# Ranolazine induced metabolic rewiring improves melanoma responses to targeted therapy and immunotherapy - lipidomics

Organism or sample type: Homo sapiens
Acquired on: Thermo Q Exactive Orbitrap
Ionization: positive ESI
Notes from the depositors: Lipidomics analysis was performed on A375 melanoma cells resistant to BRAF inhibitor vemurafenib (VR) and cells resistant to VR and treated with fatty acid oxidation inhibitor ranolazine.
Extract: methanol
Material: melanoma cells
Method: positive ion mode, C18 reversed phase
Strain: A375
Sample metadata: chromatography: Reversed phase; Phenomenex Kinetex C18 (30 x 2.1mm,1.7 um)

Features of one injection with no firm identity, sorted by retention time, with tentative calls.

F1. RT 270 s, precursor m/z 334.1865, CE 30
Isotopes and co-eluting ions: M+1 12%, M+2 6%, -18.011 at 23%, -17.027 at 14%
above 30% of base peak: [92.1012; 92.1059; 97.0654 [C6H9O+]; 99.0448 [C5H7O2+]; 101.0605 [C5H9O2+]; 111.0445 [C6H7O2+]; 113.0600 [C6H9O2+]; 141.0535; 158.0338]
Best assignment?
Ion formula probably C15H28NO7+. (p = 0.77)

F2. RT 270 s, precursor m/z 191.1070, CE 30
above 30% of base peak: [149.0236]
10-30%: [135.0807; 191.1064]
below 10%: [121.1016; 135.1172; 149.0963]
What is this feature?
Composition C12H15O2+; not identified further. This ion alone may not settle the call. Much of the strong signal is not assigned to this ion. The spectrum may be mixed.

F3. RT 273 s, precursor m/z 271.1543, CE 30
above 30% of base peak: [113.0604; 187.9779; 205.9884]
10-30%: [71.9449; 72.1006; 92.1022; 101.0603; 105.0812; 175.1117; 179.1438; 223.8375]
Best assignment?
Ion formula probably C14H23O5+. This ion alone may not settle the call. Much of the strong signal is not assigned to this ion. The spectrum may be mixed.

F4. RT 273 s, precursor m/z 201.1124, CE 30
above 30% of base peak: [92.1032; 95.0862 [C7H11+]; 97.0653 [C6H9O+]; 109.0648 [C7H9O+ loss of C3H8O3]; 123.0800; 132.1614; 137.0968 [C9H13O+ loss of CH2O2 + H2O]; 141.1021; 162.8415]
What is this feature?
Ion formula probably C10H17O4+. (p = 0.83) The spectrum may be mixed.

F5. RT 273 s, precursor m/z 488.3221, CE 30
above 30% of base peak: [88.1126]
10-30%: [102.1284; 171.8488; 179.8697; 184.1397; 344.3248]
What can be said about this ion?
Low-mass fragments fit 102.1284 C6H16N+, 88.1126 C5H14N+. Tentative formulas, best first: C25H46NO8+, score 0.25. The spectrum may be mixed.

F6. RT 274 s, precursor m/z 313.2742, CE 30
above 30% of base peak: [57.0707 [C4H9+]; 91.0549 [C7H7+]; 92.1010; 92.1063; 95.0861 [C7H11+]; 109.0654 [C7H9O+]; 109.1017 [C8H13+]; 113.0603 [C6H9O2+]; 115.0772; 123.0800; 123.1173 [C9H15+]; 185.0960; 313.2737 [precursor]]
What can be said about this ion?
C19H37O3+; most likely C19H36O3 as [M+H]+. No structure assigned. This scan alone may not settle the call. (p = 0.81) The spectrum may be mixed.

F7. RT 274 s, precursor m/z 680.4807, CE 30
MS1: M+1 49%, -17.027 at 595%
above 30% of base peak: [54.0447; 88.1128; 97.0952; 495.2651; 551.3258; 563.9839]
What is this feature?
Composition C42H67NO4P+; not identified further. This ion alone may not settle the call.

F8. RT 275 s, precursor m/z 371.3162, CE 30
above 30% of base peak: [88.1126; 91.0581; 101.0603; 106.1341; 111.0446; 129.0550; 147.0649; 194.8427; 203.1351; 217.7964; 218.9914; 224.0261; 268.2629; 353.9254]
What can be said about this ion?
Ion formula probably C22H43O4+. This scan alone may not settle the call. Much of the strong signal is not assigned to this ion. The spectrum may be mixed.

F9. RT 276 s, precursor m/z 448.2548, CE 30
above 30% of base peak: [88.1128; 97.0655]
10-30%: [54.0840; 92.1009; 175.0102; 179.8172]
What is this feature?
Low-mass fragments fit 97.0655 C6H9O+, 88.1128 C5H14N+. Tentative formulas, best first: C21H38NO9+, score 0.45. The spectrum may be mixed.

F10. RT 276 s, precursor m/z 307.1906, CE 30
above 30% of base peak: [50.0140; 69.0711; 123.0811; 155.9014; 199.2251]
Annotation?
Ion formula probably C18H27O4+. The spectrum may be mixed.

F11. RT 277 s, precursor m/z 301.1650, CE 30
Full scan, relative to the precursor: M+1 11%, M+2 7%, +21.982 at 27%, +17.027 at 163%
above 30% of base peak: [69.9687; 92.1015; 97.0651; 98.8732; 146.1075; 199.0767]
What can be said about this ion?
Ion formula probably C15H25O6+. This ion alone may not settle the call. Much of the strong signal is not assigned to this ion.

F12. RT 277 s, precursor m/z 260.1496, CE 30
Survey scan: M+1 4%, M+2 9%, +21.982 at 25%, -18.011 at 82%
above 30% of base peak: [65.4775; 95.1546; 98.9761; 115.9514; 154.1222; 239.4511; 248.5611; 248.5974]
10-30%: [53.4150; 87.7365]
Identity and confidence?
Ion formula probably C12H22NO5+. This scan alone may not settle the call. Much of the strong signal is not assigned to this ion.

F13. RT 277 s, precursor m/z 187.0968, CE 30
above 30% of base peak: [92.1048; 109.0654 [C7H9O+ loss of C2H6O3]; 127.0758 [C7H11O2+ loss of C2H4O2]; 145.0977]
10-30%: [81.0702 [C6H9+]; 99.0816 [C6H11O+ loss of C3H4O3]; 104.9930; 123.0811 [C8H11O+ loss of CH2O2 + H2O]; 127.0862]
What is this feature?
Ion formula probably C9H15O4+. (p = 0.57) The spectrum may be mixed.

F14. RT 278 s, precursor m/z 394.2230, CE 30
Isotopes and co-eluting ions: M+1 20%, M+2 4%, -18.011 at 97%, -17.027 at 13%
above 30% of base peak: [135.0807 [C9H11O+]; 209.1174 [C12H17O3+]]
below 10%: [88.1126; 92.1007]
Identity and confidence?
Tentatively Bisphenol A bis(2,3-dihydroxypropyl) ether, CC(C)(c1ccc(OCC(O)CO)cc1)c1ccc(OCC(O)CO)cc1 (C21H28O6, [M+NH4]+). (p = 0.53).
Candidates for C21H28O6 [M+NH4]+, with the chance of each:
- Bisphenol A bis(2,3-dihydroxypropyl) ether, CC(C)(c1ccc(OCC(O)CO)cc1)c1ccc(OCC(O)CO)cc1, p=0.53
- none of these, p=0.47

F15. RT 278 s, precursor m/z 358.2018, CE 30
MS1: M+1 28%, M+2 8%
above 30% of base peak: [191.1069 [C12H15O2+ (*C(C)(C)c1ccc(OCC2CO2)cc1)]]
10-30%: [88.1131; 135.0810 [C9H11O+]; 161.0960]
below 10%: [92.1008; 92.1056; 251.9556; 263.2633; 267.1752 [C19H23O+ loss of C2H5NO3]; 353.9945]
What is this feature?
Likely Bisphenol A diglycidyl ether, CC(C)(c1ccc(OCC2CO2)cc1)c1ccc(OCC2CO2)cc1 (C21H24O4, [M+NH4]+). Class: Benzene and substituted derivatives. (p = 0.86).
Candidates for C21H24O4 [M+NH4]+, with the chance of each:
- Bisphenol A diglycidyl ether, CC(C)(c1ccc(OCC2CO2)cc1)c1ccc(OCC2CO2)cc1, p=0.86
- none of these, p=0.14

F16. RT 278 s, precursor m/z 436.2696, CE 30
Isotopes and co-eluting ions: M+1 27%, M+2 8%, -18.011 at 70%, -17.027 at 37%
above 30% of base peak: [135.0807 [C9H11O+]; 209.1175 [C12H17O3+]]
below 10%: [53.5638; 55.5573; 88.1130; 121.8218; 124.3562; 126.6324; 214.4252; 373.5788]
Annotation?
C24H38NO6+; most likely C24H34O6 as [M+NH4]+. No structure assigned. Class: Benzene and substituted derivatives. (p = 0.96).
Candidates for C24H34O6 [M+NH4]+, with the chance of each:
- CC(C)OCC(O)COc1ccc(C(C)(C)c2ccc(OCC(O)CO)cc2)cc1, p=0.46
- none of these, p=0.54
